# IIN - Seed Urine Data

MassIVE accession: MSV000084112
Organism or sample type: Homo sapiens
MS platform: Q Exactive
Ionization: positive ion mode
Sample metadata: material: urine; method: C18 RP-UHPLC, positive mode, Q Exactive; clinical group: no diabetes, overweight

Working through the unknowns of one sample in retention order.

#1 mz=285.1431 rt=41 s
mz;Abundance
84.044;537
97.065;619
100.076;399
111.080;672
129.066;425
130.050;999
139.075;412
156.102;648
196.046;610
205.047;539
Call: Tentative composition C13H21N2O5+.
Fragment ions: 156.102: C8H14NO2+ | 139.075: C8H11O2+ | 130.050: C5H8NO3+ | 129.066: C5H9N2O2+ | 111.080: C7H11O+ | 100.076: C5H10NO+ | 97.065: C6H9O+ | 84.044: C4H6NO+

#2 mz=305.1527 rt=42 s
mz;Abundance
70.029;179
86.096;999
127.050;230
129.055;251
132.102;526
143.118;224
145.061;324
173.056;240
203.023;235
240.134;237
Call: Fragments with one fitting formula: 173.056 C6H9N2O4+, 145.061 C5H9N2O3+, 143.118 C7H15N2O+, 132.102 C6H14NO2+, 129.055 C6H9O3+, 127.050 C5H7N2O2+, 86.096 C5H12N+, 70.029 C3H4NO+. Often a marker: 86.096 (leucine or isoleucine immonium); isomers are possible. Tentative formulas, best first: C13H25N2O4S+ 0.19. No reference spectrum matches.

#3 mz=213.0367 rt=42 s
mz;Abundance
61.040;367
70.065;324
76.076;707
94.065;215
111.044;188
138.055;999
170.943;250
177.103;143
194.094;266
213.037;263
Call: Fragments with one fitting formula: 111.044 C6H7O2+. Formula: undetermined. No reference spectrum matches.

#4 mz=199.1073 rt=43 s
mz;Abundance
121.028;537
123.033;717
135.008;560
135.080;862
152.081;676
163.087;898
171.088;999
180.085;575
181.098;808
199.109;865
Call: Tentative composition C9H15N2O3+. This scan alone may not settle the call.

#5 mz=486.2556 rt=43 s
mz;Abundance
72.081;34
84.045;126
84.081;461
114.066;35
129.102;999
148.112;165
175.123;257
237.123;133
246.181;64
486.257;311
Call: Ion C21H36N5O8+, likely [M+H-H2O]+ of C21H37N5O9; structure open. This scan alone may not settle the call.
Ranked candidates for C21H37N5O9 [M+H-H2O]+: CC(C)C(NC(=O)C(CCCCN)NC(=O)C(CCC(=O)O)NC(=O)C(N)CCC(=O)O)C(=O)O (in silico): 11% | not listed: 89%
Fragment ions: 486.257: precursor | 246.181: C11H24N3O3+ | 237.123: C12H17N2O3+ | 175.123: C11H15N2+ | 148.112: C10H14N+ | 129.102: C6H13N2O+ | 84.081: C5H10N+ | 84.045: C4H6NO+

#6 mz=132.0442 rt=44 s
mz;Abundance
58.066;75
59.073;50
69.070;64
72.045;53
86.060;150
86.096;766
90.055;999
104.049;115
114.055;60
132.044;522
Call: Composition C8H6NO+; not identified further. This ion alone may not settle the call. Much of the strong signal is not assigned to this ion.

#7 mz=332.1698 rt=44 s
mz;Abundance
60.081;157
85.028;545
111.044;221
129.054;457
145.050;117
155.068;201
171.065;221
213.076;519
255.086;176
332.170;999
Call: Probably CAR 8:2;O3, C15H25NO7, as [M+H]+.
Fragment ions: 332.170: precursor | 255.086: C12H15O6+ | 213.076: C10H13O5+ | 171.065: C8H11O4+ | 145.050: C6H9O4+ | 129.054: C6H9O3+ | 111.044: C6H7O2+ | 85.028: C4H5O2+ | 60.081: C3H10N+

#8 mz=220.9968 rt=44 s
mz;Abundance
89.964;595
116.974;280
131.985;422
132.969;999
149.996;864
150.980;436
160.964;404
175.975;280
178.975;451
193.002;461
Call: Reads as inorganic or metal-containing ion.
